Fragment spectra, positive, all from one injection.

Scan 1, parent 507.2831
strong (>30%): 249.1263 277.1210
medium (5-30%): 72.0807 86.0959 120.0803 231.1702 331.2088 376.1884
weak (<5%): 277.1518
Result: Low-mass fragments fit 120.0803 C8H10N+, 86.0959 C5H12N+, 72.0807 C4H10N+. Tentative formulas, best first: C22H43N4O7S+ 0.12. Eluted at 629 s.

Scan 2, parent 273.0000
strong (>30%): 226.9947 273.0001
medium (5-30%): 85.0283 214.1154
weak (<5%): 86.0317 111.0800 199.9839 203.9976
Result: Neutral losses: CH2O2 to 226.9947. Low-mass fragments fit 85.0283 C4H5O2+. Tentative formulas, best first: C6H10O10P+ 0.08. Eluted at 630 s.

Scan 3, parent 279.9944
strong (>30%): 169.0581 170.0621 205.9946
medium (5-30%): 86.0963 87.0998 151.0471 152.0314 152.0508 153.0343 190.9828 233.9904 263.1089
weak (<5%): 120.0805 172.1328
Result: Neutral losses: C2H2O3 to 205.9946. Eluted at 631 s.

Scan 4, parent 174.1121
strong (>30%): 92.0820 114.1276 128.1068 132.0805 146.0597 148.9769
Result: C8H16NO3+; most likely C8H15NO3 as [M+H]+. No structure assigned. Eluted at 632 s.

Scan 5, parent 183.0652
strong (>30%): 111.0440 [C6H7O2+ loss of C3H4O2]
medium (5-30%): 70.0652 93.0336 [C6H5O+ loss of C3H6O3] 105.0337 [C7H5O+ loss of C2H6O3] 113.9636 131.9742 139.0753 [C8H11O2+ loss of CO2] 141.9589 159.9692 160.0524 165.0547 [C9H9O3+ loss of H2O] 169.0573 183.0642 [C9H11O4+ precursor]
weak (<5%): 72.9373
Result: C9H11O4+; most likely C9H10O4 as [M+H]+. No structure assigned. This scan alone may not settle the call. Eluted at 634 s.

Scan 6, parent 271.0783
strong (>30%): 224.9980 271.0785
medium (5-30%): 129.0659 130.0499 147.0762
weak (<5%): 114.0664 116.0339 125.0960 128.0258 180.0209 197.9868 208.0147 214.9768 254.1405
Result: Composition C10H16NaO7+; not identified further. This scan alone may not settle the call. Eluted at 636 s.

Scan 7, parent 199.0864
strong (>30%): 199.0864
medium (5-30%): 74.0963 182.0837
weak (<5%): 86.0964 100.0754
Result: C12H11N2O+; most likely C12H10N2O as [M+H]+. No structure assigned. Eluted at 637 s.

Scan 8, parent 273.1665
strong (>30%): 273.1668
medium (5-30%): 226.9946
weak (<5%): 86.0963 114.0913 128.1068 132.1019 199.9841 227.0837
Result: Low-mass fragments fit 128.1068 C7H14NO+, 114.0913 C6H12NO+, 86.0963 C5H12N+. Eluted at 638 s.

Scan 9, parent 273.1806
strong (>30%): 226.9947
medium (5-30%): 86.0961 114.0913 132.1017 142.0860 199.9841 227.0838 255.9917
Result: Best ion formula, uncertain: C13H25N2O4+. Another ion of the same compound would help confirm this. Eluted at 639 s.

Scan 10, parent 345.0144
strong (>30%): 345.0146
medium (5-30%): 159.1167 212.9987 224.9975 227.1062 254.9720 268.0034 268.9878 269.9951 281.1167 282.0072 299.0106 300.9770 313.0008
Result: No confident match or formula. Eluted at 641 s.

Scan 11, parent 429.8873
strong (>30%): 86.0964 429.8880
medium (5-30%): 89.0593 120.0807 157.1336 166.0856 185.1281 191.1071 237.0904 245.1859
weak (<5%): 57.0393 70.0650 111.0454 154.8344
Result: Low-mass fragments fit 157.1336 C8H17N2O+, 120.0807 C8H10N+, 89.0593 C4H9O2+, 86.0964 C5H12N+, 70.0650 C4H8N+. Possible markers: 120.0807 (phenylalanine immonium), 89.0593 (polyethylene glycol unit), 86.0964 (leucine or isoleucine immonium). Eluted at 643 s.

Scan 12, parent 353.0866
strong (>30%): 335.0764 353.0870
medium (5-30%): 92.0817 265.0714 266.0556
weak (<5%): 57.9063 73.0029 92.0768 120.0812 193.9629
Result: Neutral losses: H2O to 335.0764. Tentative formulas, best first: C17H13N4O5+ 0.10. Eluted at 645 s.

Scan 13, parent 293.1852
strong (>30%): 86.0963 [C5H12N+] 180.1017 [C10H14NO2+]
medium (5-30%): 69.0700 [C5H9+] 120.0803 [C8H10N+] 137.0455 275.1999
weak (<5%): 145.1027 151.0316
Result: Tentatively COC(=O)C(Cc1ccccc1)NC(=O)C(N)CC(C)C or a related isomer (C16H24N2O3, [M+H]+). Eluted at 649 s.
Structure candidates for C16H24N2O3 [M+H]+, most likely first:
COC(=O)C(Cc1ccccc1)NC(=O)C(N)CC(C)C: 69%
something else: 31%

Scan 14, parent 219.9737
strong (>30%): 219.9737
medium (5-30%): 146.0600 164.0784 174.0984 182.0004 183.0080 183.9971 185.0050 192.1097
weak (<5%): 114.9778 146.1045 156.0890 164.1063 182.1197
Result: Best ion formula, uncertain: C8H6Cl2NO2+. The selected precursor is its M+2 isotope peak. Eluted at 653 s.

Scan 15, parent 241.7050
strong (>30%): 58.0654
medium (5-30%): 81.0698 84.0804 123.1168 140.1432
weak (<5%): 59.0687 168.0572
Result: Unassigned. Eluted at 661 s.

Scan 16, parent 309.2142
strong (>30%): 126.0524 [C4H9NNaO2+] 206.1512 [C11H21NNaO+] 251.2089 [C13H28N2NaO+ (piece *[N+](C)(C)CCCNC(=O)CCCCCCC)] 309.2142 [C15H30N2NaO3+ precursor]
medium (5-30%): 184.1693 [C11H22NO+ (piece *CCCNC(=O)CCCCCCC)]
weak (<5%): 250.1125
Result: [M+Na]+ of C15H30N2O3, probably carboxymethyl-dimethyl-[3-(octanoylamino)propyl]azanium, CCCCCCCC(=O)NCCC[N+](C)(C)CC(=O)[O-]. Class: Carboxylic acids and derivatives. Eluted at 667 s.
Structure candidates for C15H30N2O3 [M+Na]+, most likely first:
carboxymethyl-dimethyl-[3-(octanoylamino)propyl]azanium, CCCCCCCC(=O)NCCC[N+](C)(C)CC(=O)[O-]: 71%
something else: 29%

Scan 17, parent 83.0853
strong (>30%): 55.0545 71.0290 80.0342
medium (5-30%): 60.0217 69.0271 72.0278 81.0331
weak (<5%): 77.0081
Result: Composition C6H11+; not identified further. This scan alone may not settle the call. Eluted at 667 s.

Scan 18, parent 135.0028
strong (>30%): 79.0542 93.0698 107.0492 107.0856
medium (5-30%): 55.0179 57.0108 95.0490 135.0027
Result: Unassigned. Eluted at 671 s.

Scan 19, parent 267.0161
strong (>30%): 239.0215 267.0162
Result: Neutral losses: CO to 239.0215. Tentative formulas, best first: C8H11O8S+ 0.33. Eluted at 678 s.

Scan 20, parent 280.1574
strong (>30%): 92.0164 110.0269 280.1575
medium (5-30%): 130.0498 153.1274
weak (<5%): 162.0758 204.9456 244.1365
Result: Tentative formulas, best first: C12H26NO4S+ 0.90. Top candidate: [M+H]+ of C12H25NO4S. Assuming C12H26NO4S+: assigned ions: 244.1365 C12H22NO2S+, 162.0758 C6H12NO4+, 153.1274 C10H17O+, 130.0498 C5H8NO3+, 110.0269 C2H8NO2S+, 92.0164 C2H6NOS+. Eluted at 682 s.

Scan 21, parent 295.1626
strong (>30%): 182.0787 [C7H13NNaO3+] 295.1623 [C13H24N2NaO4+ precursor]
medium (5-30%): 214.0731 249.0424
weak (<5%): 120.0632 192.0211 277.1475 277.2158
Result: Best ion formula, uncertain: C13H24N2NaO4+. Eluted at 683 s.

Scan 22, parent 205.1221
strong (>30%): 159.1167 [C12H15+ loss of CH2O2] 163.0751 [C10H11O2+ loss of C3H6] 205.1220 [C13H17O2+ precursor]
medium (5-30%): 105.0698 [C8H9+] 107.0490 [C7H7O+ loss of C6H10O] 117.0695 [C9H9+ loss of C4H8O2] 121.0647 [C8H9O+ loss of C5H8O] 145.1013 [C11H13+ loss of C2H4O2] 149.0233 169.1007 [C13H13+ loss of 2 H2O] 177.0911 [C11H13O2+ loss of C2H4] 177.1275 [C12H17O+ loss of CO] 187.1119 [C13H15O+ loss of H2O]
weak (<5%): 91.0542 [C7H7+]
Result: Likely 2-Hydroxyibuprofen, CC(C(=O)O)c1ccc(CC(C)(C)O)cc1 or a close isomer (C13H18O3, [M+H-H2O]+). Class: Phenylpropanoic acids. Eluted at 684 s.
Structure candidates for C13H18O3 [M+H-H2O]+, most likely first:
2-Hydroxyibuprofen, CC(C(=O)O)c1ccc(CC(C)(C)O)cc1: 45%
1-Hydroxyibuprofen, CC(C(=O)O)c1ccc(C(O)C(C)C)cc1: 3%
something else: 52%

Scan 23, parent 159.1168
strong (>30%): 117.0697 [C9H9+ loss of C3H6] 159.1166 [C12H15+ precursor]
medium (5-30%): 55.9347 91.0542 [C7H7+ loss of C5H8] 117.9594 128.9505 131.0855 [C10H11+ loss of C2H4] 131.1178 135.9703 146.9617
weak (<5%): 76.9329 135.9453 144.0933 153.9565
Result: Best ion formula, uncertain: C12H15+. May be an in-source fragment. Eluted at 684 s.

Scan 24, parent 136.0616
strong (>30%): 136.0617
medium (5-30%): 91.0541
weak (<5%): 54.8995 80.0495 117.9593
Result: Best ion formula, uncertain: C5H6N5+. Eluted at 693 s.

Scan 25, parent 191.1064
strong (>30%): 117.0698 [C9H9+ loss of C3H6O2] 145.1010 [C11H13+ loss of CH2O2] 191.1064 [C12H15O2+ precursor]
medium (5-30%): 131.0855 [C10H11+ loss of C2H4O2] 167.9768 173.0966 [C12H13O+ loss of H2O]
Result: [M+H]+ of C12H14O2, probably Butylphthalide, CCCCC1OC(=O)c2ccccc21. Class: Benzofurans. Eluted at 697 s.
Structure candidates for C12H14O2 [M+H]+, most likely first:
Butylphthalide, CCCCC1OC(=O)c2ccccc21: 71%
something else: 29%

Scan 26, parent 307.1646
strong (>30%): 120.0807 [C8H10N+] 166.0864 [C9H12NO2+]
medium (5-30%): 87.0793 92.0781 96.9260 114.0912 [C6H12NO+]
Result: C16H23N2O4+; most likely C16H22N2O4 as [M+H]+. No structure assigned. Class: Carboxylic acids and derivatives. Eluted at 707 s.

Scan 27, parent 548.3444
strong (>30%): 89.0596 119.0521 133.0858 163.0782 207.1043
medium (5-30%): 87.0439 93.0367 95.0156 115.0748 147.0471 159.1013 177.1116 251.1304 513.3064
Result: Low-mass fragments fit 159.1013 C8H15O3+, 133.0858 C6H13O3+, 115.0748 C6H11O2+, 89.0596 C4H9O2+, 87.0439 C4H7O2+. Possible markers: 133.0858 (polyethylene glycol unit), 89.0596 (polyethylene glycol unit). Eluted at 714 s.

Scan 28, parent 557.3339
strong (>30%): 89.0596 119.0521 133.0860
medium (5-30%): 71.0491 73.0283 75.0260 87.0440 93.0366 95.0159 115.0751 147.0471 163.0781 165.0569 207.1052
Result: Low-mass fragments fit 133.0860 C6H13O3+, 115.0751 C6H11O2+, 89.0596 C4H9O2+, 87.0440 C4H7O2+, 73.0283 C3H5O2+, 71.0491 C4H7O+. Possible markers: 133.0860 (polyethylene glycol unit), 89.0596 (polyethylene glycol unit). Tentative formulas, best first: C26H53O10S+ 0.10. Eluted at 719 s.

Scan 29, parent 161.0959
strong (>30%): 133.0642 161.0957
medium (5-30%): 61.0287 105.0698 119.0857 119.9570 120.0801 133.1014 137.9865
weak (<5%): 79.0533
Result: Neutral losses: CO to 133.1014, C2H4 to 133.0642, C2H2O to 119.0857. Tentative formulas, best first: C11H13O+ 0.87. Assuming C11H13O+: fragments: 133.1014 C10H13+, 133.0642 C9H9O+, 119.0857 C9H11+, 105.0698 C8H9+, 79.0533 C6H7+. Eluted at 719 s.

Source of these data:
Organism or sample type: Homo sapiens
This injection: method: LC-MS/MS positive, data-dependent MS2 setting IE2; material: vaginal fluid
Title: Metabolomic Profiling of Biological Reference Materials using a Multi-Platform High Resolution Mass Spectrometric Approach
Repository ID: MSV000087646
